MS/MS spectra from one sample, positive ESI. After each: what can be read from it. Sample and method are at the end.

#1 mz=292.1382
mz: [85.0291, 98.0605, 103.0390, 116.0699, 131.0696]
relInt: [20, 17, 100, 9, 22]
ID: Candidate ion formulas, none certain: C12H22NO7+, score 0.68; C10H23NNaO7+, score 0.11. Under C12H22NO7+: peaks explained: 131.0696 C6H11O3+, 116.0699 C5H10NO2+, 103.0390 C4H7O3+, 98.0605 C5H8NO+, 85.0291 C4H5O2+. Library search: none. Retention 39 s.

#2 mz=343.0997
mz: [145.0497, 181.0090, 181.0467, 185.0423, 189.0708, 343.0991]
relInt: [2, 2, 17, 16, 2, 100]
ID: Ion formula probably C13H20NaO9+. Estimated probability 0.72. Retention 58 s.
Peak formulas, by exact mass: 145.0497: C6H9O4+ | 181.0090: C6H6NaO5+ | 181.0467: C7H10NaO4+ | 343.0991: precursor

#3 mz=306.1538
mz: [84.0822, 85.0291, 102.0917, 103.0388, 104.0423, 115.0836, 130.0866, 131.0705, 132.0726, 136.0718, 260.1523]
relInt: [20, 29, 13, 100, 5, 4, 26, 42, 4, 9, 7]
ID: Ion formula probably C13H24NO7+. Estimated probability 0.51. Retention 75 s.
Peak formulas, by exact mass: 84.0822: C5H10N+ | 85.0291: C4H5O2+ | 102.0917: C5H12NO+ | 103.0388: C4H7O3+ | 130.0866: C6H12NO2+ | 131.0705: C6H11O3+ | 260.1523: C12H22NO5+ loss of CH2O2

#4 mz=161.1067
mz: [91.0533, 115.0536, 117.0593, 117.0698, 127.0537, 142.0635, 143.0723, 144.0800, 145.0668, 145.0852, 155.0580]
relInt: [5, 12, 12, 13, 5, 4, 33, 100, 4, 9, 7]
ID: Precursor loses NH3 to 144.0800. Candidate ion formulas, none certain: C10H13N2+, score 0.90. If right, neutral C10H12N2, [M+H]+. Under C10H13N2+: main product ions: 144.0800 C10H10N+, 117.0698 C9H9+, 115.0536 C9H7+, 91.0533 C7H7+. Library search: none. Retention 79 s.

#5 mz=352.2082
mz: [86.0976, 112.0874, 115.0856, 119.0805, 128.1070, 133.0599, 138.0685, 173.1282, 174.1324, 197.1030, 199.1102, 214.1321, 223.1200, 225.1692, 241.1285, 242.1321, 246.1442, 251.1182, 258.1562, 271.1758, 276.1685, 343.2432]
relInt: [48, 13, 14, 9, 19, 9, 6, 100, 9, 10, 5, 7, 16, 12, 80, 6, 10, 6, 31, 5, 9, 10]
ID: Low-mass fragments fit 115.0856 C5H11N2O+, 86.0976 C5H12N+. Candidate ion formulas, none certain: C14H30N3O7+, score 0.09. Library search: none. Retention 115 s.

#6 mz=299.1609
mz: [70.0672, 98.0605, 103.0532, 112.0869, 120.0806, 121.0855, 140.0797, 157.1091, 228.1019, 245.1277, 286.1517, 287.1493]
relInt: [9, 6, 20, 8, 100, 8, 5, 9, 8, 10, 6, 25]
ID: Precursor loses 3 H2O to 245.1277. Candidate ion formulas, none certain: C14H23N2O5+, score 0.21. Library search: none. Retention 189 s.

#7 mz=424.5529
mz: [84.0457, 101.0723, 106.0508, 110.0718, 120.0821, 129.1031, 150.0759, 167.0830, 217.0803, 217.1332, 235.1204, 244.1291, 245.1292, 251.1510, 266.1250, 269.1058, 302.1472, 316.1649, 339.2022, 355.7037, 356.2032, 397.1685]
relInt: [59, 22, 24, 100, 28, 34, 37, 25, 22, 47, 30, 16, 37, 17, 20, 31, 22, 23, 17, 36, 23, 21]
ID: Low-mass fragments fit 101.0723 C4H9N2O+, 84.0457 C4H6NO+. No formula scored well. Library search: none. Retention 190 s.

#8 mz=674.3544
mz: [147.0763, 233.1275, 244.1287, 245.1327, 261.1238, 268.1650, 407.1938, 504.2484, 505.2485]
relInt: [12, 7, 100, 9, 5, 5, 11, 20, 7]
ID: Tentatively CC(N)C(=O)NC(C(=O)N1CCCC1C(=O)NC(Cc1ccc(O)cc1)C(=O)N1CCCC1C(=O)NC(CCC(N)=O)C(=O)O)C(C)C or a related isomer (C32H47N7O9, [M+H]+). Estimated probability 0.50. Retention 194 s.
Chance of each structure for C32H47N7O9 [M+H]+: CC(N)C(=O)NC(C(=O)N1CCCC1C(=O)NC(Cc1ccc(O)cc1)C(=O)N1CCCC1C(=O)NC(CCC(N)=O)C(=O)O)C(C)C: 0.50 | none of these: 0.50
Peak formulas, by exact mass: 147.0763: C5H11N2O3+ | 233.1275: C13H17N2O2+ | 261.1238: C14H17N2O3+ | 268.1650: C13H22N3O3+

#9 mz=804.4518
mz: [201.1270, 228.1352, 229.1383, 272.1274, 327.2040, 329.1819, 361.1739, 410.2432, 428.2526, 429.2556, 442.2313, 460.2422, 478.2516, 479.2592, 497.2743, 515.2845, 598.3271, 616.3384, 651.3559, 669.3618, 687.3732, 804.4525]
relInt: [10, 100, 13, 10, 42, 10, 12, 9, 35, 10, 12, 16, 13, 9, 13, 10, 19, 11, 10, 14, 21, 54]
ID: C34H62N9O13+; most likely C34H61N9O13 as [M+H]+. No structure assigned. Estimated probability 0.82. Retention 199 s.
Chance of each structure for C34H61N9O13 [M+H]+: CC(NC(=O)C(NC(=O)C(CO)NC(=O)C(NC(=O)C(NC(=O)C(CCC(N)=O)NC(=O)C(N)C(C)C)C(C)C)C(C)O)C(C)O)C(=O)NC(C(=O)O)C(C)C (in silico): 0.13 | none of these: 0.87
Peak formulas, by exact mass: 201.1270: C14H17O+ | 228.1352: C10H18N3O3+ | 804.4525: precursor

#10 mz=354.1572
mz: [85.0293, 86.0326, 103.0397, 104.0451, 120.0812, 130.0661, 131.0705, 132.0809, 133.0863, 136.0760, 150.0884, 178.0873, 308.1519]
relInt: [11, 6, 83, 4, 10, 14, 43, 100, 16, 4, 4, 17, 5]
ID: Candidate ion formulas, none certain: C17H24NO7+, score 0.71; C14H28NO7S+, score 0.25. If right, neutral C17H23NO7, [M+H]+. Under C17H24NO7+: peaks explained: 308.1519 C16H22NO5+, 178.0873 C10H12NO2+, 136.0760 C8H10NO+, 132.0809 C9H10N+, 131.0705 C6H11O3+, 130.0661 C9H8N+, 120.0812 C8H10N+, 103.0397 C4H7O3+, 85.0293 C4H5O2+. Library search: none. Retention 208 s.

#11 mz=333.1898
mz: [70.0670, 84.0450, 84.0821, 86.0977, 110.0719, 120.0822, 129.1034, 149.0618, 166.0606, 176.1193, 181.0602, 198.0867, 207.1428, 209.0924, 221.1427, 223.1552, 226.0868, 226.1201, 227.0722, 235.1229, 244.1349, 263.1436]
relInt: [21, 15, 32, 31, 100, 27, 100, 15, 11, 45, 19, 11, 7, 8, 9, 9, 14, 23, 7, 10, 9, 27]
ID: Low-mass fragments fit 86.0977 C5H12N+, 84.0821 C5H10N+, 84.0450 C4H6NO+, 70.0670 C4H8N+. No formula scored well. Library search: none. Retention 211 s.

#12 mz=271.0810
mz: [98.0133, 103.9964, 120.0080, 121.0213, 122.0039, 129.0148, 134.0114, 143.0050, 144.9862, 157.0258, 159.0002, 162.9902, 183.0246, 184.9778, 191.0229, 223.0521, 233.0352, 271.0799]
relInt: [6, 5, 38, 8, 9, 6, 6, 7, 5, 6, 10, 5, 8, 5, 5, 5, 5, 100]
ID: The ion is C10H16NaO7+. Another ion of the same compound would help confirm this. Retention 216 s.

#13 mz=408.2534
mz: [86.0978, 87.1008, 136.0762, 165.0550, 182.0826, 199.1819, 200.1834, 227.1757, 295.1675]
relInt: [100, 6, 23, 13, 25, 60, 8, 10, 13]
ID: Tentatively Ile-Ile-Tyr, CCC(C)C(N)C(=O)NC(C(=O)NC(Cc1ccc(O)cc1)C(=O)O)C(C)CC or a related isomer (C21H33N3O5, [M+H]+). Estimated probability 0.53. Retention 218 s.
Chance of each structure for C21H33N3O5 [M+H]+: Ile-Ile-Tyr, CCC(C)C(N)C(=O)NC(C(=O)NC(Cc1ccc(O)cc1)C(=O)O)C(C)CC: 0.14 | Ile-Leu-Tyr, CCC(C)C(N)C(=O)NC(CC(C)C)C(=O)NC(Cc1ccc(O)cc1)C(=O)O: 0.08 | Leu-Leu-Tyr, CC(C)CC(N)C(=O)NC(CC(C)C)C(=O)NC(Cc1ccc(O)cc1)C(=O)O: 0.06 | Leu-Ile-Tyr, CCC(C)C(NC(=O)C(N)CC(C)C)C(=O)NC(Cc1ccc(O)cc1)C(=O)O: 0.06 | none of these: 0.66
Peak formulas, by exact mass: 86.0978: C5H12N+ | 136.0762: C8H10NO+ | 165.0550: C9H9O3+ | 182.0826: C9H12NO3+ | 199.1819: C11H23N2O+ | 227.1757: C12H23N2O2+

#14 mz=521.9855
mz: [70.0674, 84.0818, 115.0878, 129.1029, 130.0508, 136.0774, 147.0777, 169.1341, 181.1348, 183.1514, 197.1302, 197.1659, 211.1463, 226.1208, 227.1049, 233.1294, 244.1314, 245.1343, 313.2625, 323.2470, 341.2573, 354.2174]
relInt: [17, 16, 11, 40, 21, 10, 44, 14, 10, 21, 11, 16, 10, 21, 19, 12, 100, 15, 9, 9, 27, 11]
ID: Low-mass fragments fit 115.0878 C5H11N2O+, 84.0818 C5H10N+. No formula scored well. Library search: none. Retention 220 s.

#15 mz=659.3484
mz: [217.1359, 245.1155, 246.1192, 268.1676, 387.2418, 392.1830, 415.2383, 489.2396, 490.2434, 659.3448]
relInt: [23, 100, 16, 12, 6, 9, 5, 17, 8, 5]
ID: Likely CC(NC(=O)C(N)C(C)C)C(=O)N1CCCC1C(=O)NC(Cc1ccccc1)C(=O)N1CCCC1C(=O)NC(CCC(=O)O)C(=O)O or a close isomer (C32H46N6O9, [M+H]+). Likely class: Carboxylic acids and derivatives. Estimated probability 0.80. Retention 223 s.
Chance of each structure for C32H46N6O9 [M+H]+: CC(NC(=O)C(N)C(C)C)C(=O)N1CCCC1C(=O)NC(Cc1ccccc1)C(=O)N1CCCC1C(=O)NC(CCC(=O)O)C(=O)O: 0.80 | none of these: 0.20
Peak formulas, by exact mass: 217.1359: C13H17N2O+ | 659.3448: precursor

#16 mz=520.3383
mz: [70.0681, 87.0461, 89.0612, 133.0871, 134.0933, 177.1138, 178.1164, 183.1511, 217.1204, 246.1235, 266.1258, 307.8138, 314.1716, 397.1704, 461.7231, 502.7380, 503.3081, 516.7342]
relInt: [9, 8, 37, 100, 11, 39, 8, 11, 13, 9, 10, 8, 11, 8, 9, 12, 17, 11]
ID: Likely undecaethylene glycol, OCCOCCOCCOCCOCCOCCOCCOCCOCCOCCOCCO (C22H46O12, [M+NH4]+). Estimated probability 0.80. Retention 223 s.
Chance of each structure for C22H46O12 [M+NH4]+: undecaethylene glycol, OCCOCCOCCOCCOCCOCCOCCOCCOCCOCCOCCO: 0.80 | none of these: 0.20
Peak formulas, by exact mass: 89.0612: C4H9O2+ (*CCOCCO) | 133.0871: C6H13O3+ (*CCOCCOCCO) | 177.1138: C8H17O4+ (*CCOCCOCCOCCO) | 217.1204: C14H17O2+ | 266.1258: C10H20NO7+ | 503.3081: C22H47O12+ loss of NH3

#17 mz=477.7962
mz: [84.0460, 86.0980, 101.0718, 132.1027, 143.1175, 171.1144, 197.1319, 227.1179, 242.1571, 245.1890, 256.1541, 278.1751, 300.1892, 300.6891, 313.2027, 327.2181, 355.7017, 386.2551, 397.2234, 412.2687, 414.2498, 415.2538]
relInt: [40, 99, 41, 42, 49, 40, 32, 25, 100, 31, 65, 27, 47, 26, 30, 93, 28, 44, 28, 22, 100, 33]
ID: Low-mass fragments fit 101.0718 C4H9N2O+, 86.0980 C5H12N+, 84.0460 C4H6NO+. No formula scored well. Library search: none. Retention 226 s.

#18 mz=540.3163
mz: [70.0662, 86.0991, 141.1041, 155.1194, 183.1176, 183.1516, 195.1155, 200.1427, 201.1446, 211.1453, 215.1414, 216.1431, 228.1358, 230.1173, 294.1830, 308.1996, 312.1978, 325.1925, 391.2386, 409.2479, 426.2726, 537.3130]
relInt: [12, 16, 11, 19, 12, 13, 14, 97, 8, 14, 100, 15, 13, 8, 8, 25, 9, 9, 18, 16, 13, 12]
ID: Low-mass fragments fit 141.1041 C7H13N2O+, 70.0662 C4H8N+. No formula scored well. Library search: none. Retention 241 s.

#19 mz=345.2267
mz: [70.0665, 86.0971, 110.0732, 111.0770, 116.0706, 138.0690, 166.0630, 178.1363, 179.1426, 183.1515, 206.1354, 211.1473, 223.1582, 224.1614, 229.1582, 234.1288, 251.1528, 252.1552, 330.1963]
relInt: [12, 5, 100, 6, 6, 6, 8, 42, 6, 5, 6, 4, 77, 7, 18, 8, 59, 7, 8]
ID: Low-mass fragments fit 116.0706 C5H10NO2+, 70.0665 C4H8N+. No formula scored well. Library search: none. Retention 254 s.

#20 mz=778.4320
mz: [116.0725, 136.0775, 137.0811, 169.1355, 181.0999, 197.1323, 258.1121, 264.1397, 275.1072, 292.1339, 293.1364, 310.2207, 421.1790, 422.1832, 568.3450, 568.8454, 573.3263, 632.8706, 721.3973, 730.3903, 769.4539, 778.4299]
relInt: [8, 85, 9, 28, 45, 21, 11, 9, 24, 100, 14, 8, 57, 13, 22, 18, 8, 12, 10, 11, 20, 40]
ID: Low-mass fragments fit 169.1355 C9H17N2O+, 116.0725 C5H10NO2+. No formula scored well. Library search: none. Retention 257 s.

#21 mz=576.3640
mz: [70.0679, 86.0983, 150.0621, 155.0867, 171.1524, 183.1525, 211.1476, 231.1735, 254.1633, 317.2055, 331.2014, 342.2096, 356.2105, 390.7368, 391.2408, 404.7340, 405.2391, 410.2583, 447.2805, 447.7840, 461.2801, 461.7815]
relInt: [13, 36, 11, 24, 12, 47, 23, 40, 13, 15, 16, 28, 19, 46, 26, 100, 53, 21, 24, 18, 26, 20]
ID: Low-mass fragments fit 86.0983 C5H12N+. No formula scored well. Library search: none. Retention 274 s.

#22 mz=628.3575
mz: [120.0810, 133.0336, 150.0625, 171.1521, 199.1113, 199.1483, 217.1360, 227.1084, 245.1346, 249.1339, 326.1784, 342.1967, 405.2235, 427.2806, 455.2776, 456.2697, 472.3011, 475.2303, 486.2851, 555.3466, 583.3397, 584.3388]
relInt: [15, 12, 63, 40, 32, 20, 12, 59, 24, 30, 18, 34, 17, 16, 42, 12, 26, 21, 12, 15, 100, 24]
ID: Precursor loses CH3NO to 583.3397. No formula scored well. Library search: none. Retention 282 s.

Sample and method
Source given for the study: food metagenome
MS platform: maXis
Preparation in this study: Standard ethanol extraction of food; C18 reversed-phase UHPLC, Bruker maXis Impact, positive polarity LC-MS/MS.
Method: C18 RP-UHPLC, maXis Impact, positive LC-MS/MS
Extract: ethanol
Material: Cucumber_cooked_fat_added_in_cooking
Data set: GFOP - Food - Plate13 complex
